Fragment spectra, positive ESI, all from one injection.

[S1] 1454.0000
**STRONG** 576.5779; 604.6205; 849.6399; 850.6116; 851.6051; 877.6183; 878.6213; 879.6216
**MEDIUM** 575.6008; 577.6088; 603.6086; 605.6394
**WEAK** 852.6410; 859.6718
Tentative composition C79H146NaO17P2+. The selected precursor is its M+2 isotope peak. RT 66.7 min.

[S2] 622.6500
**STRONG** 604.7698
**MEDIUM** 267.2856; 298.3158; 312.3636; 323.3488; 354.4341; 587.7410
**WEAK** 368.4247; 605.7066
Ion formula C41H84NO2+; adduct and structure open. This scan alone may not settle the call. Some main peaks are unassigned, so the spectrum may be mixed. RT 66.8 min.

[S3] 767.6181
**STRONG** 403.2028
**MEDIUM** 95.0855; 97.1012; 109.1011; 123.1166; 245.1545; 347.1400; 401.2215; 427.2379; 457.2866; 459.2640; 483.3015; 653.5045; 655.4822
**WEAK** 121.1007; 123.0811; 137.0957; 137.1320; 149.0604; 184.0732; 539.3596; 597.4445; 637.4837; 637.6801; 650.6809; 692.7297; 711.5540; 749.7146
Fragments with one fitting formula: 137.1320 C10H17+, 123.1166 C9H15+, 123.0811 C8H11O+, 121.1007 C9H13+, 109.1011 C8H13+, 97.1012 C7H13+, 95.0855 C7H11+. RT 66.8 min.

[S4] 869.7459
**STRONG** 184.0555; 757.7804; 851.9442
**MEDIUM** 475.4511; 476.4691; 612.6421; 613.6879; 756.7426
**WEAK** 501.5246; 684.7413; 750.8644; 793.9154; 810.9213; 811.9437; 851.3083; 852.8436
Tentative composition C51H102N2O6P+. This scan alone may not settle the call. RT 66.8 min.

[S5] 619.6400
**STRONG** 95.0855 [C7H11+]; 97.1011 [C7H13+]; 109.1011 [C8H13+]; 111.1168 [C8H15+]; 123.1168 [C9H15+]; 125.1323 [C9H17+]; 129.0908 [C7H13O2+]; 137.1324 [C10H17+]; 149.1324 [C11H17+]; 151.1481 [C11H19+]; 563.4937; 601.6291 [C42H81O+]
**MEDIUM** 99.0805 [C6H11O+]; 107.0857 [C8H11+]; 111.0805 [C7H11O+]; 121.1012 [C9H13+]; 125.0958 [C8H13O+]; 139.1122 [C9H15O+]; 153.1285; 157.1223 [C9H17O2+]; 163.1477 [C12H19+]; 165.1631 [C12H21+]; 171.1485; 177.1638 [C13H21+]; 181.1580 [C12H21O+]; 191.1795 [C14H23+]; 583.6191 [C42H79+]; 591.6237
C42H83O2+; most likely C42H82O2 as [M+H]+. No structure assigned. (p = 0.86). RT 66.9 min.

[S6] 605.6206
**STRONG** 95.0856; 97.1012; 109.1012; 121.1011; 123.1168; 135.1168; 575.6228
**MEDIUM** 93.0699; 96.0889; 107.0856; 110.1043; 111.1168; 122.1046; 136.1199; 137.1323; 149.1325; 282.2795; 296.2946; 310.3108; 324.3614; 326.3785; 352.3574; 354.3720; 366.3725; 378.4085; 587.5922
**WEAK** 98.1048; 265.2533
Fragments with one fitting formula: 149.1325 C11H17+, 137.1323 C10H17+, 135.1168 C10H15+, 123.1168 C9H15+, 121.1011 C9H13+, 111.1168 C8H15+, 109.1012 C8H13+, 107.0856 C8H11+, 97.1012 C7H13+, 95.0856 C7H11+, 93.0699 C7H9+. Ranked ion formulas (unconfirmed): C41H81O2+ (score 0.29, explains 64%). RT 66.9 min.

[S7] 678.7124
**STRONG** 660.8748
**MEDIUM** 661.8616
Reads as inorganic or metal-containing ion. This scan alone may not settle the call. (p = 0.75). RT 66.9 min.

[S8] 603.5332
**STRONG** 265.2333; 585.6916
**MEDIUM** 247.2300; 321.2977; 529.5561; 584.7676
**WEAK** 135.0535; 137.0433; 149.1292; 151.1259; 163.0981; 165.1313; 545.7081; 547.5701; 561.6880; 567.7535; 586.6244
Ion formula C39H71O4+; adduct and structure open. This scan alone may not settle the call. RT 67.0 min.

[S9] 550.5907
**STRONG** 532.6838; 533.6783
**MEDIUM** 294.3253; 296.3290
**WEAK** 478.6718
Tentative composition C37H76NO+. RT 67.0 min.

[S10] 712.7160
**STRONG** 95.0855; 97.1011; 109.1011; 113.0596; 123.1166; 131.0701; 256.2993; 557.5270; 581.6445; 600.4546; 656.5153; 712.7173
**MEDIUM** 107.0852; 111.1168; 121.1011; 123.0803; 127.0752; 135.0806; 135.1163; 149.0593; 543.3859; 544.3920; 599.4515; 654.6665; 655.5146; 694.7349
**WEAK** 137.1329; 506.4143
Fragments with one fitting formula: 137.1329 C10H17+, 135.1163 C10H15+, 123.1166 C9H15+, 121.1011 C9H13+, 111.1168 C8H15+, 109.1011 C8H13+, 107.0852 C8H11+, 97.1011 C7H13+, 95.0855 C7H11+. RT 67.0 min.

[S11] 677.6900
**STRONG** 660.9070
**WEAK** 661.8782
Tentative composition C44H89N2O2+. Another ion of the same compound would help confirm this. Some main peaks are unassigned, so the spectrum may be mixed. RT 67.0 min.

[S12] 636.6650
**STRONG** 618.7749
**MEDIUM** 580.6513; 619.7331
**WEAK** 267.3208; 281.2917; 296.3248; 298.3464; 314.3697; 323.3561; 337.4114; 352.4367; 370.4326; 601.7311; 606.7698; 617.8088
Ion formula C42H86NO2+; adduct and structure open. This scan alone may not settle the call. RT 67.0 min.

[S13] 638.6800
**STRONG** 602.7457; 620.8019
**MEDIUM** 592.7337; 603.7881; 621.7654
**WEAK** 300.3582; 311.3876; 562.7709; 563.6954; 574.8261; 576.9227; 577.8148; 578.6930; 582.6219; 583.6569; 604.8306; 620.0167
Tentative composition C42H88NO2+. RT 67.1 min.

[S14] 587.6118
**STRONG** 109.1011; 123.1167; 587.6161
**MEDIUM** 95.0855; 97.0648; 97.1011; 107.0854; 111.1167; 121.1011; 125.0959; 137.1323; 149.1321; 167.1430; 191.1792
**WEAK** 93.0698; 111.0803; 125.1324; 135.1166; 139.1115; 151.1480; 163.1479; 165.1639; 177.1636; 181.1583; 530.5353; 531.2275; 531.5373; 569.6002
Precursor loses H2O to 569.6002. Ranked ion formulas (unconfirmed): C41H79O+ (score 0.76, explains 97%). If C41H79O+: fragments: 569.6002 C41H77+, 191.1792 C14H23+, 181.1583 C12H21O+, 177.1636 C13H21+, 167.1430 C11H19O+, 165.1639 C12H21+, 163.1479 C12H19+, 151.1480 C11H19+, 149.1321 C11H17+, 139.1115 C9H15O+, 137.1323 C10H17+, 135.1166 C10H15+, 125.1324 C9H17+, 125.0959 C8H13O+, 123.1167 C9H15+, 121.1011 C9H13+, 111.1167 C8H15+, 111.0803 C7H11O+, 109.1011 C8H13+, 107.0854 C8H11+, 97.1011 C7H13+, 97.0648 C6H9O+, 95.0855 C7H11+, 93.0698 C7H9+. RT 67.1 min.

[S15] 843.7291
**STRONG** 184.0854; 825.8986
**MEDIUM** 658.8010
Lipid SM 44:1;O2 (C49H99N2O6P, [M+H]+); chains and positions are not fixed. This scan alone may not settle the call. (p = 0.93). RT 67.2 min.

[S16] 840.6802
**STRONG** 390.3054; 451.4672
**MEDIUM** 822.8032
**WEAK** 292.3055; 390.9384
Ion formula C49H95NO7P+; adduct and structure open. Likely class: Glycerophospholipids. This scan alone may not settle the call. (p = 0.95). RT 67.2 min.

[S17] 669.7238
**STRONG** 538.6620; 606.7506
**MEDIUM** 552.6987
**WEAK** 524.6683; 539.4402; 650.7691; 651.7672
Reads as inorganic or metal-containing ion. This scan alone may not settle the call. (p = 0.78). RT 67.2 min.

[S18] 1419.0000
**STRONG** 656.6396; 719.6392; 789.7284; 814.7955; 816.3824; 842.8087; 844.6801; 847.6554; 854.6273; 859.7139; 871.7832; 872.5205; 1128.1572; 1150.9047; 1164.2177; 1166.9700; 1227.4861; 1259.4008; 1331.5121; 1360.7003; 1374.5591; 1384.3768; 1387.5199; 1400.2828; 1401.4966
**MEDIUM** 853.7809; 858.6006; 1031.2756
Tentative composition C77H146NO17P2+. This scan alone may not settle the call. Some main peaks are unassigned, so the spectrum may be mixed. RT 67.2 min.

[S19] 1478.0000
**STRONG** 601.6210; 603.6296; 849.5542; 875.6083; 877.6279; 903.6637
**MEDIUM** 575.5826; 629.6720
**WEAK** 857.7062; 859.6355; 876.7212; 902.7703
Tentative composition C81H148NaO17P2+. This scan alone may not settle the call. Some main peaks are unassigned, so the spectrum may be mixed. RT 67.2 min.

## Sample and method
Organism or sample type: Homo sapiens
Mass spectrometer: LTQ Orbitrap Velos
Preparation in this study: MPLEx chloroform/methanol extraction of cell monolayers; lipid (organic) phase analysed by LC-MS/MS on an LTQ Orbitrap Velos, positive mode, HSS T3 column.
Treatment: mock infection
Method: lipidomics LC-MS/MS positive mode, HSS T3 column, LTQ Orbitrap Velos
Time: 36 h
Material: primary human airway epithelial cells
Project: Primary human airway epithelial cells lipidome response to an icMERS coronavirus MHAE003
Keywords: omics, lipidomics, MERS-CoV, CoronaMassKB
